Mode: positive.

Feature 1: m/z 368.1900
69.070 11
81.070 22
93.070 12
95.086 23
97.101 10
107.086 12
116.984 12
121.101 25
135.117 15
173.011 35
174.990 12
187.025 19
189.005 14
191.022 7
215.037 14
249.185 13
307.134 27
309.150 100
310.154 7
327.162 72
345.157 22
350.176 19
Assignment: By mass alone: 135.117 C10H15+, 121.101 C9H13+, 107.086 C8H11+, 97.101 C7H13+, 95.086 C7H11+, 93.070 C7H9+, 81.070 C6H9+, 69.070 C5H9+. Observed at 434 s.

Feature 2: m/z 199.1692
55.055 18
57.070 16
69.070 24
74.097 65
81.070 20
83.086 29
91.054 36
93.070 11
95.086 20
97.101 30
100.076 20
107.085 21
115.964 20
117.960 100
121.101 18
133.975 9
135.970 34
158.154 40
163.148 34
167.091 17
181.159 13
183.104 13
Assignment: Composition C12H23O2+; not identified further. Observed at 434 s.

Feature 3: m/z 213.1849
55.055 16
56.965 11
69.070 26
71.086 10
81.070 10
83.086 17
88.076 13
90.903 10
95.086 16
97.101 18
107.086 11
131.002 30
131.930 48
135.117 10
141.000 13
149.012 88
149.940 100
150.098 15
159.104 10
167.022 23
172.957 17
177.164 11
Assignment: Composition C13H25O2+; not identified further. Much of the strong signal is not assigned to this ion. Observed at 434 s.

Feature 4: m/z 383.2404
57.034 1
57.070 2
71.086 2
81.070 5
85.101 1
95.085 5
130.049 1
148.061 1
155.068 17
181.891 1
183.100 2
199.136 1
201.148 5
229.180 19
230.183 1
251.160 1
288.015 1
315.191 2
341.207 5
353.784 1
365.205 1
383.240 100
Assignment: By mass alone: 130.049 C5H8NO3+, 95.085 C7H11+, 85.101 C6H13+, 81.070 C6H9+, 71.086 C5H11+, 57.070 C4H9+, 57.034 C3H5O+. Observed at 434 s.

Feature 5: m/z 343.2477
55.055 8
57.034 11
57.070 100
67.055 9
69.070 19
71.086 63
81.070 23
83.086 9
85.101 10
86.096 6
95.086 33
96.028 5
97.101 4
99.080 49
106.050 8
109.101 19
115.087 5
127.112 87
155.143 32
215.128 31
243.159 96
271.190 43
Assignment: Best ion formula, uncertain: C19H35O5+. Observed at 435 s.
Assigned peaks: m/z 271.190 C15H27O4+ (loss of C4H8O); m/z 243.159 C13H23O4+; m/z 215.128 C11H19O4+; m/z 155.143 C10H19O+; m/z 127.112 C8H15O+; m/z 109.101 C8H13+; m/z 99.080 C6H11O+; m/z 97.101 C7H13+; m/z 95.086 C7H11+; m/z 85.101 C6H13+; m/z 83.086 C6H11+; m/z 81.070 C6H9+; m/z 71.086 C5H11+; m/z 69.070 C5H9+; m/z 67.055 C5H7+; m/z 57.070 C4H9+; m/z 57.034 C3H5O+; m/z 55.055 C4H7+

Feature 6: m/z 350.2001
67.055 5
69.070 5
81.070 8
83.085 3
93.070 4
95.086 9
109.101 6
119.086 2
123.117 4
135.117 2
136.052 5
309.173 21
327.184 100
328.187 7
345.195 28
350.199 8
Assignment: By mass alone: 109.101 C8H13+, 95.086 C7H11+, 81.070 C6H9+. Observed at 435 s.

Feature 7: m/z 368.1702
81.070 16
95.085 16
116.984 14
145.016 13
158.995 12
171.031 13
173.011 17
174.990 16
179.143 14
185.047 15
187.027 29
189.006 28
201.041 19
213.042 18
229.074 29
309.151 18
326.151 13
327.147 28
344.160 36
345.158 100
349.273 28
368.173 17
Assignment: Best ion formula, uncertain: C18H26NO7+. The call may need more than this one scan. Observed at 435 s.

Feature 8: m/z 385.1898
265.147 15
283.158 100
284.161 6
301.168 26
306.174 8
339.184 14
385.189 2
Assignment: Losses from the precursor: CH2O2 to 339.184. Tentative formulas, best first: C17H29N4O4S+ 0.13. Observed at 436 s.

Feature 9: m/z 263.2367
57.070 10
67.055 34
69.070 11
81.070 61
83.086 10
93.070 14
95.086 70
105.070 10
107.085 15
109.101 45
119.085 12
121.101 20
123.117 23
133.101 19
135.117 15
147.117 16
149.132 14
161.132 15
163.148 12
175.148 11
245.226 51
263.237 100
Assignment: Composition C18H31O+; not identified further. Observed at 437 s.
Assigned peaks: m/z 263.237 C18H31O+ (precursor); m/z 245.226 C18H29+ (loss of H2O); m/z 175.148 C13H19+ (loss of C5H12O); m/z 163.148 C12H19+; m/z 161.132 C12H17+; m/z 149.132 C11H17+; m/z 147.117 C11H15+; m/z 135.117 C10H15+; m/z 133.101 C10H13+; m/z 123.117 C9H15+; m/z 121.101 C9H13+; m/z 119.085 C9H11+; m/z 109.101 C8H13+; m/z 107.085 C8H11+; m/z 105.070 C8H9+; m/z 95.086 C7H11+; m/z 93.070 C7H9+; m/z 83.086 C6H11+; m/z 81.070 C6H9+; m/z 69.070 C5H9+; m/z 67.055 C5H7+; m/z 57.070 C4H9+

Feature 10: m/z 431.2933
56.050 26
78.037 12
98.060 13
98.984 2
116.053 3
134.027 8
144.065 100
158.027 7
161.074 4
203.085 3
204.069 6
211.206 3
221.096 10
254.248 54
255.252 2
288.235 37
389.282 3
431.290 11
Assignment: By mass alone: 144.065 C6H10NO3+, 56.050 C3H6N+. Tentative formulas, best first: C22H43N2O4S+ 0.43. Observed at 437 s.

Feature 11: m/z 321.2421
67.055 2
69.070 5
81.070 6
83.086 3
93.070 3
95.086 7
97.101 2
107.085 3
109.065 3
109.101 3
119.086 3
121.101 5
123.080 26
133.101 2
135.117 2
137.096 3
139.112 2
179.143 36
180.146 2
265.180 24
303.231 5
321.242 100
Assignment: Tentatively the lipid FA 20:4;O (C20H32O3, [M+H]+). Observed at 438 s.
Assigned peaks: m/z 321.242 C20H33O3+ (precursor); m/z 303.231 C20H31O2+ (loss of H2O); m/z 265.180 C16H25O3+ (loss of C4H8); m/z 179.143 C12H19O+; m/z 139.112 C9H15O+; m/z 137.096 C9H13O+; m/z 135.117 C10H15+; m/z 133.101 C10H13+; m/z 123.080 C8H11O+; m/z 121.101 C9H13+; m/z 119.086 C9H11+; m/z 109.101 C8H13+; m/z 109.065 C7H9O+; m/z 107.085 C8H11+; m/z 97.101 C7H13+; m/z 95.086 C7H11+; m/z 93.070 C7H9+; m/z 83.086 C6H11+; m/z 81.070 C6H9+; m/z 69.070 C5H9+; m/z 67.055 C5H7+

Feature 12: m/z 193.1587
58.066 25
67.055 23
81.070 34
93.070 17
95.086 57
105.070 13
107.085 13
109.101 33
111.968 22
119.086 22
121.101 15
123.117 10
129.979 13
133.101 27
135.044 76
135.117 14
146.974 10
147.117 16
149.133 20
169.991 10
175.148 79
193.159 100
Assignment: C13H21O+; most likely C13H20O as [M+H]+. No structure assigned. Observed at 439 s.
Assigned peaks: m/z 193.159 C13H21O+ (precursor); m/z 175.148 C13H19+ (loss of H2O); m/z 149.133 C11H17+ (loss of C2H4O); m/z 147.117 C11H15+ (loss of C2H6O); m/z 135.117 C10H15+ (loss of C3H6O); m/z 133.101 C10H13+ (loss of C3H8O); m/z 123.117 C9H15+ (loss of C4H6O); m/z 121.101 C9H13+ (loss of C4H8O); m/z 119.086 C9H11+ (loss of C4H10O); m/z 109.101 C8H13+ (loss of C5H8O); m/z 107.085 C8H11+ (loss of C5H10O); m/z 105.070 C8H9+ (loss of C5H12O); m/z 95.086 C7H11+ (loss of C6H10O); m/z 93.070 C7H9+; m/z 81.070 C6H9+; m/z 67.055 C5H7+

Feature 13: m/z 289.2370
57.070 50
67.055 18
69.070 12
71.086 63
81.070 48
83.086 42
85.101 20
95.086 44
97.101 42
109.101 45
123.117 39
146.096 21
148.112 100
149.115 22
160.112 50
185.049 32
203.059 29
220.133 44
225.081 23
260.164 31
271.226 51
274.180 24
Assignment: Composition C16H33O4+; not identified further. Observed at 440 s.
Assigned peaks: m/z 271.226 C16H31O3+ (loss of H2O); m/z 123.117 C9H15+; m/z 109.101 C8H13+; m/z 97.101 C7H13+; m/z 95.086 C7H11+; m/z 85.101 C6H13+; m/z 83.086 C6H11+; m/z 81.070 C6H9+; m/z 71.086 C5H11+; m/z 69.070 C5H9+; m/z 67.055 C5H7+; m/z 57.070 C4H9+

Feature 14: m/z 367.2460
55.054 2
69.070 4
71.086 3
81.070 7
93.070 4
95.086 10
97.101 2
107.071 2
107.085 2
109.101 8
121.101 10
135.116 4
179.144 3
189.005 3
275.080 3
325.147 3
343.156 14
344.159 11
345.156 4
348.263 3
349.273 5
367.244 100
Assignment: Best ion formula, uncertain: C19H36NaO5+. This ion alone may not settle the call. Observed at 440 s.
Assigned peaks: m/z 367.244 C19H36NaO5+ (precursor); m/z 179.144 C12H19O+; m/z 135.116 C10H15+; m/z 121.101 C9H13+; m/z 109.101 C8H13+; m/z 107.085 C8H11+; m/z 107.071 C4H11O3+; m/z 97.101 C7H13+; m/z 95.086 C7H11+; m/z 93.070 C7H9+; m/z 81.070 C6H9+; m/z 71.086 C5H11+; m/z 69.070 C5H9+; m/z 55.054 C4H7+

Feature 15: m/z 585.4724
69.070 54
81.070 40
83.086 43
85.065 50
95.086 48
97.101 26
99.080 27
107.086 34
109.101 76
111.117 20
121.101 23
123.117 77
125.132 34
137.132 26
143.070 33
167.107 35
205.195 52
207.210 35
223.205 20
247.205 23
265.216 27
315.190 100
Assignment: By mass alone: 143.070 C7H11O3+, 137.132 C10H17+, 125.132 C9H17+, 123.117 C9H15+, 121.101 C9H13+, 111.117 C8H15+, 109.101 C8H13+, 107.086 C8H11+, 99.080 C6H11O+, 97.101 C7H13+, 95.086 C7H11+, 85.065 C5H9O+, 83.086 C6H11+, 81.070 C6H9+, 69.070 C5H9+. Observed at 440 s.

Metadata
Organism: Escherichia coli
Acquired on: Q Exactive
Preparation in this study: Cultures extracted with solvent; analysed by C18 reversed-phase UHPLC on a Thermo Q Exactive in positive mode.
Method: C18 RP-UHPLC positive, Q Exactive
Title: cheese cultures - Jan 2018
Tags: cheese, bacteria, fungi, untargeted
MassIVE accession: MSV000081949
